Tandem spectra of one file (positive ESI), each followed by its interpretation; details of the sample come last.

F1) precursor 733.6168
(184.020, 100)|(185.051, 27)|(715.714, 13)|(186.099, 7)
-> Best ion formula, uncertain: C41H84N2O6P+. What was isolated is the M+2 isotope of that ion. tR 20.6 min.

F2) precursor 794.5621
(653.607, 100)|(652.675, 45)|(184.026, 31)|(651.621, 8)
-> Best ion formula, uncertain: C45H79NO8P+. What was isolated is the M+2 isotope of that ion. tR 20.8 min.

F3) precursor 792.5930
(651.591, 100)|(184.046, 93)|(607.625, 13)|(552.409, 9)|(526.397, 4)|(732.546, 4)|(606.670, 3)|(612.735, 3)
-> Best ion formula, uncertain: C46H83NO7P+. This scan alone may not settle the call. tR 20.0 min.

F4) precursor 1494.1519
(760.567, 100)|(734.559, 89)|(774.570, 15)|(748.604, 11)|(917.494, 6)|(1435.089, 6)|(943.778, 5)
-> Best ion formula, uncertain: C80H164N2NaO16P2+. Another ion of the same compound would help confirm this. Much of the strong signal is not assigned to this ion. tR 20.4 min.

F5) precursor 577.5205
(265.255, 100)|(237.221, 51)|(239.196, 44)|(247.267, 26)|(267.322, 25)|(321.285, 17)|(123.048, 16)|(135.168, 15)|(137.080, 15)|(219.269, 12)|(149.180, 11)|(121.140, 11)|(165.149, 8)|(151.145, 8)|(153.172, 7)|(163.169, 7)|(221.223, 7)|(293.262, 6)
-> Best ion formula, uncertain: C37H69O4+. tR 21.1 min.

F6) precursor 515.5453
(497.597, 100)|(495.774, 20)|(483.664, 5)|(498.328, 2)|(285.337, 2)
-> Reads as inorganic or metal-containing ion. tR 19.9 min.

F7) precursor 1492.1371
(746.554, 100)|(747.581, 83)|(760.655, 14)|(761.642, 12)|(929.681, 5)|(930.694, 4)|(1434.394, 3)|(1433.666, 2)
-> Best ion formula, uncertain: C82H161N2O16P2+. Another ion of the same compound would help confirm this. Much of the strong signal is not assigned to this ion. tR 19.7 min.

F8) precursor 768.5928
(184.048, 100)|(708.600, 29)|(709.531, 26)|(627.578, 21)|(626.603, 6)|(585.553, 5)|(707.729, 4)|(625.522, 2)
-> Best ion formula, uncertain: C44H83NO7P+. This scan alone may not settle the call. tR 20.1 min.

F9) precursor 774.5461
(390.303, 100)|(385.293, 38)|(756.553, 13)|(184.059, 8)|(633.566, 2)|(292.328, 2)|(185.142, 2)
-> Tentatively the lipid PE 40:6 (C45H78NO8P, [M+H-H2O]+). This scan alone may not settle the call. tR 20.0 min.

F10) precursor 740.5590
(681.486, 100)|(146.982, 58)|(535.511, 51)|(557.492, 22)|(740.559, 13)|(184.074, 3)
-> Tentatively the lipid PC O-32:1 (C40H80NO7P, [M+Na]+). tR 20.1 min.

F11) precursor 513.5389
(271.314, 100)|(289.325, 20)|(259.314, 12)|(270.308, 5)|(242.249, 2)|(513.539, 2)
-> Reads as inorganic or metal-containing ion. This scan alone may not settle the call. tR 19.9 min.

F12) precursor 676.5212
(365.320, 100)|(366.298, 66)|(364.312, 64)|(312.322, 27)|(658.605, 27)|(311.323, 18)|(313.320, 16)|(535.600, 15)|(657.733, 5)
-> Best ion formula, uncertain: C37H73NO7P+. What was isolated is the M+2 isotope of that ion. tR 20.2 min.

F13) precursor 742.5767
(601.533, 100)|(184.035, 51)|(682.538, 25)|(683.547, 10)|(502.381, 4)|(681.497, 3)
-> Best ion formula, uncertain: C42H81NO7P+. This scan alone may not settle the call. tR 20.1 min.

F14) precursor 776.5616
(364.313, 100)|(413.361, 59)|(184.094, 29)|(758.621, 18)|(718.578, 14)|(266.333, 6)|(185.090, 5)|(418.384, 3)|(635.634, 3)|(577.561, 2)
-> The ion is C45H79NO7P+. This scan alone may not settle the call. tR 21.0 min.

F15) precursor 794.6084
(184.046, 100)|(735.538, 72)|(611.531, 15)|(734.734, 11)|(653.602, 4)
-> Best ion formula, uncertain: C46H85NO7P+. This scan alone may not settle the call. tR 20.2 min.

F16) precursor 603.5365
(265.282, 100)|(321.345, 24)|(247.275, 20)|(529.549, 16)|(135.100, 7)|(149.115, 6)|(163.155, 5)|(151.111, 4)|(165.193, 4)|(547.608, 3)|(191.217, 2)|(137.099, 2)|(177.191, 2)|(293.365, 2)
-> Best ion formula, uncertain: C39H71O4+. Much of the strong signal is not assigned to this ion. tR 21.1 min.

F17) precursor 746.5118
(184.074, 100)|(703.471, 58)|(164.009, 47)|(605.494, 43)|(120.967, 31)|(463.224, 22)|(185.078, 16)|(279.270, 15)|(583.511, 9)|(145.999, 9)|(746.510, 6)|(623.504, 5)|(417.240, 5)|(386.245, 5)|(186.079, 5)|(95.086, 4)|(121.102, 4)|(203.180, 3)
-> Best ion formula, uncertain: C41H74NNaO7P+. tR 20.3 min.

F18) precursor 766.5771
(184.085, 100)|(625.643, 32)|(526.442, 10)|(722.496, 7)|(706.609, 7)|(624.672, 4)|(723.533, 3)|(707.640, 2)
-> Best ion formula, uncertain: C44H81NO7P+. This scan alone may not settle the call. tR 19.8 min.

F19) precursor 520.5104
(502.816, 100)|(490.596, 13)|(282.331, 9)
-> The ion is C34H66NO2+. This scan alone may not settle the call. Much of the strong signal is not assigned to this ion. tR 20.9 min.

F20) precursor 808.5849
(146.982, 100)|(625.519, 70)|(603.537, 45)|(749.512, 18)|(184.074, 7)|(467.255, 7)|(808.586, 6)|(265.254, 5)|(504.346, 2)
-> Tentatively the lipid PC 36:2 (C44H84NO8P, [M+Na]+). This scan alone may not settle the call. tR 20.9 min.

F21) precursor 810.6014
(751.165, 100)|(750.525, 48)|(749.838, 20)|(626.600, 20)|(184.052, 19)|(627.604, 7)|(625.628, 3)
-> Best ion formula, uncertain: C46H85NO8P+. This scan alone may not settle the call. Much of the strong signal is not assigned to this ion. tR 20.8 min.

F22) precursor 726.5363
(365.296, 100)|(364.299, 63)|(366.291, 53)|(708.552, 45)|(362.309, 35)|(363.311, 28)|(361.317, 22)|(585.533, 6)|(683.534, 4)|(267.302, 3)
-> Best ion formula, uncertain: C41H75NO7P+. What was isolated is the M+2 isotope of that ion. tR 20.3 min.

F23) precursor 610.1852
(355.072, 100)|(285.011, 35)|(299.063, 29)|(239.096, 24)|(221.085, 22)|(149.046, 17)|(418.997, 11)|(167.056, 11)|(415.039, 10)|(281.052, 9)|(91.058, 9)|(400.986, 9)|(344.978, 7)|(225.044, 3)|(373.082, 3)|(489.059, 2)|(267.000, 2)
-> Reads as siloxane background ion. tR 20.7 min.

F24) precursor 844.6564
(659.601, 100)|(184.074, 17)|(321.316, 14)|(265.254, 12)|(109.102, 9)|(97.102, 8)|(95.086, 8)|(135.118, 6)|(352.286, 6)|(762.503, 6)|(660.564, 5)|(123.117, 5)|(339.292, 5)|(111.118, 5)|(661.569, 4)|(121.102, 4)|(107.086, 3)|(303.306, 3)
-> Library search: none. Formula: undetermined. Small ions: 135.118 C10H15+, 123.117 C9H15+, 111.118 C8H15+, 109.102 C8H13+, 97.102 C7H13+, 95.086 C7H11+. tR 20.9 min.

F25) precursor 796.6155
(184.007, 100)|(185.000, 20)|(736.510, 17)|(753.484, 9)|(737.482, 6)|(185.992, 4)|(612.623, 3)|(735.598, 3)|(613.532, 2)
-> Best ion formula, uncertain: C46H85NO7P+. What was isolated is the M+2 isotope of that ion. tR 20.2 min.

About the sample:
Sample origin: Homo sapiens
Instrument: LTQ Orbitrap Velos
Strain: HEK293T
Treatment: viral protein M plasmid
Time: 48 h
Material: cells
Title: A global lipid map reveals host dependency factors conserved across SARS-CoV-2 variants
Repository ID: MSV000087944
